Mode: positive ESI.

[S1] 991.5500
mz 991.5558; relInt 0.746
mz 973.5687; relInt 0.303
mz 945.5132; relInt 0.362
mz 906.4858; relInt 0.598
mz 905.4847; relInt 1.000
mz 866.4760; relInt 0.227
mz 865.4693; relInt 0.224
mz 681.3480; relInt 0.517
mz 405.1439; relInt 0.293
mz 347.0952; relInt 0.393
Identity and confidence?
No confident match or formula. RT 340 s.

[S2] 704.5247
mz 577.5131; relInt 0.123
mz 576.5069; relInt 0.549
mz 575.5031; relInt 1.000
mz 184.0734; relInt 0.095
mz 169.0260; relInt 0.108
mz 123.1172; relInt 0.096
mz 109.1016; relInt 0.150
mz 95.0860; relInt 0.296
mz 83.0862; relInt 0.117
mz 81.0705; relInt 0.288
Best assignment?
Ion C38H75NO8P+, likely [M+NH4]+ of C38H71O8P; structure open. Likely class: Glycerophospholipids. Confidence 0.97. RT 342 s.
Chance of each structure for C38H71O8P [M+NH4]+: 0.30 CCCCCC=CCC=CCCCCCCCC(=O)OC(COC(=O)CCCCCCCCCCCCCCC)COP(=O)(O)OC; 0.04 CCCCCC=CCC=CCCCCCCCC(=O)OCC(COP(=O)(O)OC)OC(=O)CCCCCCCCCCCCCCC (in silico); 0.66 other
Assigned peaks: 81.0705: C6H9+; 83.0862: C6H11+; 95.0860: C7H11+; 109.1016: C8H13+; 123.1172: C9H15+; 169.0260: C4H10O5P+; 184.0734: C5H15NO4P+; 575.5031: C37H67O4+ loss of CH8NO4P

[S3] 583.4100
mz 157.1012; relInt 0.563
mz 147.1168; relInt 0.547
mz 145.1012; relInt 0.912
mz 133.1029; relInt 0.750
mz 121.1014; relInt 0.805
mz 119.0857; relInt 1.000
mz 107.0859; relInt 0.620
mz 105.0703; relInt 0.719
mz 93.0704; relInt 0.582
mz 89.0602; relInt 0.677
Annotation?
Small ions: 157.1012 C12H13+, 147.1168 C11H15+, 145.1012 C11H13+, 119.0857 C9H11+, 107.0859 C8H11+, 105.0703 C8H9+, 93.0704 C7H9+, 89.0602 C4H9O2+. RT 342 s.

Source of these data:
Organism or sample type: Zea mays
Instrument: Q-Exactive
Study design: Untargeted LC-MS/MS metabolomics of maize plants, with healthy and infected groups and a set of tissue-type samples. The design appears to compare healthy with infected plants.
Sample: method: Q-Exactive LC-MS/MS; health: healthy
Dataset: 3D-Maize I
MassIVE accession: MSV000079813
